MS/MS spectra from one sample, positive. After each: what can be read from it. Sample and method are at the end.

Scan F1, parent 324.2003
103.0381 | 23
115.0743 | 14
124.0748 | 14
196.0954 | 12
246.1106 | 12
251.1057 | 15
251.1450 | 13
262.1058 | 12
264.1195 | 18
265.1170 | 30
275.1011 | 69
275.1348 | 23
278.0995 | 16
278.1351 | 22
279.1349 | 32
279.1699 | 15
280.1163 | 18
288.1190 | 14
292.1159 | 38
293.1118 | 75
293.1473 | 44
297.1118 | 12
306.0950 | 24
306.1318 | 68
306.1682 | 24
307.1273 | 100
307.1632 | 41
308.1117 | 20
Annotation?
Best ion formula, uncertain: C14H30NO7+. Another ion of the same compound would help confirm this. RT = 197 s

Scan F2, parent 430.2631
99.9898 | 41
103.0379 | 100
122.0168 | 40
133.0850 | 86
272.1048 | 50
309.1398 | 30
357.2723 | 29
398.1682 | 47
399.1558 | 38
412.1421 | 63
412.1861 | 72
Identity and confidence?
Ion formula C18H40NO10+; adduct and structure open. A better scan would help confirm this. RT = 198 s

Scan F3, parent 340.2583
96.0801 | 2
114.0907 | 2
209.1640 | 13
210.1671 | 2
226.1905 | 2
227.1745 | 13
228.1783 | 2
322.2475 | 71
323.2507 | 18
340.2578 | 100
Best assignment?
Likely O=C1CCCCCNC(=O)CCCCCNC(=O)CCCCCN1 (C18H33N3O3, [M+H]+). Likely class: Lactams. Confidence 0.75. RT = 199 s.
Chance of each structure for C18H33N3O3 [M+H]+: O=C1CCCCCNC(=O)CCCCCNC(=O)CCCCCN1: 0.75; none of these: 0.25

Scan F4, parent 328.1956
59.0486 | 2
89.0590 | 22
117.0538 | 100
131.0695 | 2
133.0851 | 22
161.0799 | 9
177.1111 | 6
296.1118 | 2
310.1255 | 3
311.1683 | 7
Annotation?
Fragment formulas: 311.1683 C13H27O8+, 177.1111 C8H17O4+, 161.0799 C7H13O4+, 133.0851 C6H13O3+, 117.0538 C5H9O3+, 89.0590 C4H9O2+. Likely COC(=O)COCCOCCOCCOCCOCCO (C13H26O8, [M+NH4]+). Likely class: Carboxylic acids and derivatives. Confidence 0.73. RT = 203 s.
Chance of each structure for C13H26O8 [M+NH4]+: COC(=O)COCCOCCOCCOCCOCCO: 0.73; none of these: 0.27

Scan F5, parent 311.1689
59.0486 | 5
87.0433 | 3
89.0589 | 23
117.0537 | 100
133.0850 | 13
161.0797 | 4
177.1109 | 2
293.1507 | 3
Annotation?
Tentatively COC(=O)COCCOCCOCCOCCOCCO (C13H26O8, [M+H]+). Likely class: Carboxylic acids and derivatives. Confidence 0.63. RT = 204 s.
Chance of each structure for C13H26O8 [M+H]+: COC(=O)COCCOCCOCCOCCOCCO: 0.63; none of these: 0.37

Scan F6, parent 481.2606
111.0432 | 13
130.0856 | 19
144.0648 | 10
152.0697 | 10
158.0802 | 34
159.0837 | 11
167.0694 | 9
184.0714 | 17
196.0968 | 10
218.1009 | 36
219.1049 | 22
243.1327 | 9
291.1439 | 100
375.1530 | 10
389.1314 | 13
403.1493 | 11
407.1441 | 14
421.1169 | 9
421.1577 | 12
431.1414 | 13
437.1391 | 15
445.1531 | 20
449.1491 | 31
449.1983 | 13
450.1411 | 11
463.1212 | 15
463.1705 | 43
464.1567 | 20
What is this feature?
Best ion formula, uncertain: C20H42NaO11+. Another ion of the same compound would help confirm this. RT = 204 s

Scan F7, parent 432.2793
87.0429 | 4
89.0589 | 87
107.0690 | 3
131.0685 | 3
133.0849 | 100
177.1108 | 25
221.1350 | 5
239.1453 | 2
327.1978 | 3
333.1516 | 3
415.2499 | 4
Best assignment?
Main product ions: 177.1108 C8H17O4+, 133.0849 C6H13O3+, 89.0589 C4H9O2+. Likely Nonaethylene glycol, OCCOCCOCCOCCOCCOCCOCCOCCOCCO (C18H38O10, [M+NH4]+). Likely class: Organooxygen compounds. Confidence 0.87. RT = 207 s.
Chance of each structure for C18H38O10 [M+NH4]+: Nonaethylene glycol, OCCOCCOCCOCCOCCOCCOCCOCCOCCO: 0.87; none of these: 0.13

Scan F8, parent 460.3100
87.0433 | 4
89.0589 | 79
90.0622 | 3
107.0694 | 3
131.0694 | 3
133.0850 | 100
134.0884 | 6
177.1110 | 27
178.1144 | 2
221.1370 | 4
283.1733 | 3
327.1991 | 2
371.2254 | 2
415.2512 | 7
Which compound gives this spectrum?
Tentatively PEG-10EO, CCOCCOCCOCCOCCOCCOCCOCCOCCOCCO (C20H42O10, [M+NH4]+). Likely class: Organooxygen compounds. Confidence 0.55. RT = 208 s.
Chance of each structure for C20H42O10 [M+NH4]+: PEG-10EO, CCOCCOCCOCCOCCOCCOCCOCCOCCOCCO: 0.55; none of these: 0.45

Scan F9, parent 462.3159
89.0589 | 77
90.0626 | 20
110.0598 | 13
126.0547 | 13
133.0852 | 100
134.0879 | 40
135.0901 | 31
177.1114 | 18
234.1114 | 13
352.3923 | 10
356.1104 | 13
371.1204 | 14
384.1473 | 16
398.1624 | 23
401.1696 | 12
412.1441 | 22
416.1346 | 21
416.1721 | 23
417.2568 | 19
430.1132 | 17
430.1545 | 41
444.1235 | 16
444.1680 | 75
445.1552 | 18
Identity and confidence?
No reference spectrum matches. No formula scored well. Losses from the precursor: C2H7N to 417.2568. By mass alone: 133.0852 C6H13O3+, 89.0589 C4H9O2+. RT = 209 s

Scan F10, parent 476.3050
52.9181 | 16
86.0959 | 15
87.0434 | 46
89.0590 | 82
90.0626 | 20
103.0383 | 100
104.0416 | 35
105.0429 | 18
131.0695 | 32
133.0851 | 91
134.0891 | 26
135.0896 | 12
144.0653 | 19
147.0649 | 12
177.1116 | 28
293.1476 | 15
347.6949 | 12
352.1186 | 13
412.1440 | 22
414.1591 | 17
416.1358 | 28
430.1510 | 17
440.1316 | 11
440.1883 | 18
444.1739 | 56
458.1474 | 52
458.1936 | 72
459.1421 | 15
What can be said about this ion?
Likely decaethylene glycol, OCCOCCOCCOCCOCCOCCOCCOCCOCCOCCO (C20H42O11, [M+NH4]+). RT = 209 s

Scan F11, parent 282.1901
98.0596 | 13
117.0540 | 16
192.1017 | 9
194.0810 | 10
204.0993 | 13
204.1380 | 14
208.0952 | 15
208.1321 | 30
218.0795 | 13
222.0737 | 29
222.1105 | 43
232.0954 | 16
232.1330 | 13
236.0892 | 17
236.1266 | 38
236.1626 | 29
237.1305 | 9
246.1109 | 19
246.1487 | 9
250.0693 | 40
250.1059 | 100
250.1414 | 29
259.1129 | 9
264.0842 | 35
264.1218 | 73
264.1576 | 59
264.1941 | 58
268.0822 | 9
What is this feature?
Best ion formula, uncertain: C12H28NO6+. A better scan would help confirm this. RT = 212 s

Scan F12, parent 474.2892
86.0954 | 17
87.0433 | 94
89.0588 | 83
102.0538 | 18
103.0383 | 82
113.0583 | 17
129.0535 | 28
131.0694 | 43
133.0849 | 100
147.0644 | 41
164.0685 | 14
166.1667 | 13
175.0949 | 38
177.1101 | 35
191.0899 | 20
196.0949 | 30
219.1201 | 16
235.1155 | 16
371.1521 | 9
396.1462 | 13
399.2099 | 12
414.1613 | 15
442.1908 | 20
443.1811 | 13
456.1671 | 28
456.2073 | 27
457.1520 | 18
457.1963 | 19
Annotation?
Assigned ions: 133.0849 C6H13O3+, 87.0433 C4H7O2+. Best ion formula, uncertain: C20H44NO11+. Confidence 0.58. RT = 213 s.
Chance of each structure: NOCCOCCOCCOCCOCCOCCOCCOCCOCCOCCO as [M+H]+: 0.14; COC(=O)CCOCCOCCOCCOCCOCCOCCOCCOCCO as [M+NH4]+: 0.04; none of these: 0.82

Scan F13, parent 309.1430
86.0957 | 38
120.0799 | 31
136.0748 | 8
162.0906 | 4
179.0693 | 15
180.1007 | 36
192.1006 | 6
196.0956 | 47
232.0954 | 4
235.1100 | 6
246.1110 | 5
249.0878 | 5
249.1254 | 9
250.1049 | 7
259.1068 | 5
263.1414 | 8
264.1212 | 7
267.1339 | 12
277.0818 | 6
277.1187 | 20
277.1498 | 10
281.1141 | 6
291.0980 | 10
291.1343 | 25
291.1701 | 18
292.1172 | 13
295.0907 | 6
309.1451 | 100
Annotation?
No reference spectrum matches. Tentative formulas, best first: C15H21N2O5+ (score 0.88, explains 51%). If right, neutral C15H20N2O5, [M+H]+. Losses from the precursor: CH3NO to 264.1212, C5H7NO3 to 180.1007. By mass alone: 136.0748 C8H10NO+, 120.0799 C8H10N+, 86.0957 C5H12N+. RT = 215 s

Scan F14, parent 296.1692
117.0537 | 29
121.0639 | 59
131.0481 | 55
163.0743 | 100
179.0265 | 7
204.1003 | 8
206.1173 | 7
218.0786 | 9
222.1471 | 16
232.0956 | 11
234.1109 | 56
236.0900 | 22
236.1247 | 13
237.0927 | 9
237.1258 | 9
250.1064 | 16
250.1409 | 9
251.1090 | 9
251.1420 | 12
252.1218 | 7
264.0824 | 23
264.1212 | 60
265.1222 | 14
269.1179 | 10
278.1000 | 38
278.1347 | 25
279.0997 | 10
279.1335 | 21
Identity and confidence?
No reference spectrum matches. No formula scored well. By mass alone: 117.0537 C5H9O3+. RT = 216 s

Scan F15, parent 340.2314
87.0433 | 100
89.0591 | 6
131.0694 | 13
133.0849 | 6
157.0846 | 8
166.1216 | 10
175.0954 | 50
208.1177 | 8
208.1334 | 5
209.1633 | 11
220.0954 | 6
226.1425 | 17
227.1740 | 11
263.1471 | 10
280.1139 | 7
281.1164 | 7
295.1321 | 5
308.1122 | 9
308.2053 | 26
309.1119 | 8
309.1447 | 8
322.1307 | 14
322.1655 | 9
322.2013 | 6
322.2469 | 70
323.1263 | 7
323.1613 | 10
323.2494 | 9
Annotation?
Best ion formula, uncertain: C15H34NO7+. A better scan would help confirm this. Confidence 0.75. RT = 217 s

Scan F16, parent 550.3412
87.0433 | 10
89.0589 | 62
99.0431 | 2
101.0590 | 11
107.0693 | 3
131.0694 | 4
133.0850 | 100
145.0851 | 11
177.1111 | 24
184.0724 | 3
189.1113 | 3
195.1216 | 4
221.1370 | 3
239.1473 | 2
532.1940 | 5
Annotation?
Tentatively OCCOCCOCCOCC(COCCOCCO)(COCCOCCO)COCCOCCO or a related isomer (C23H48O13, [M+NH4]+). Confidence 0.51. RT = 218 s

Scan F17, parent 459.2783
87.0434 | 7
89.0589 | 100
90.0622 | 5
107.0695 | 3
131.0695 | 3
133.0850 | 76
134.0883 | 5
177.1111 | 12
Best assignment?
Likely decaethylene glycol, OCCOCCOCCOCCOCCOCCOCCOCCOCCOCCO (C20H42O11, [M+H]+). Likely class: Organooxygen compounds. Confidence 0.72. RT = 220 s.
Chance of each structure for C20H42O11 [M+H]+: decaethylene glycol, OCCOCCOCCOCCOCCOCCOCCOCCOCCOCCO: 0.72; none of these: 0.28

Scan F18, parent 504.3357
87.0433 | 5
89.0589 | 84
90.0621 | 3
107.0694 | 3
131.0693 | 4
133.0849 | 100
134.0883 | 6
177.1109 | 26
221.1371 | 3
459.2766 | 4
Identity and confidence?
Tentatively CCOCCOCCOCCOCCOCCOCCOCCOCCOCCOCCO (C22H46O11, [M+NH4]+). Likely class: Organooxygen compounds. Confidence 0.64. RT = 220 s.
Chance of each structure for C22H46O11 [M+NH4]+: CCOCCOCCOCCOCCOCCOCCOCCOCCOCCOCCO: 0.64; OCCOCCOCCOCCOCCCCOCCOCCOCCOCCOCCO: 0.03; none of these: 0.33

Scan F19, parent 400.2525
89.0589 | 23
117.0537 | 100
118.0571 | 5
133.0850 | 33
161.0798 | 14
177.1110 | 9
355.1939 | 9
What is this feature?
Main product ions: 133.0850 C6H13O3+, 117.0537 C5H9O3+. C17H38NO9+; most likely C17H34O9 as [M+NH4]+. No structure assigned. Likely class: Carboxylic acids and derivatives. Confidence 0.87. RT = 221 s.
Chance of each structure for C17H34O9 [M+NH4]+: CCOCCOCCOCCOCCOCCOCCOCC(=O)OC: 0.50; CCOC(=O)CCOCCOCCOCCOCCOCCOCCO: 0.14; none of these: 0.36

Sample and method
Source given for the study: environmental samples
Mass spectrometer: LTQ Orbitrap Elite
Sample: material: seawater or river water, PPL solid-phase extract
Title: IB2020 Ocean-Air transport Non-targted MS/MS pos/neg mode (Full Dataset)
Keywords: Non-targted MS/MS, DOM, Aerosols, Anthropogenic pollution
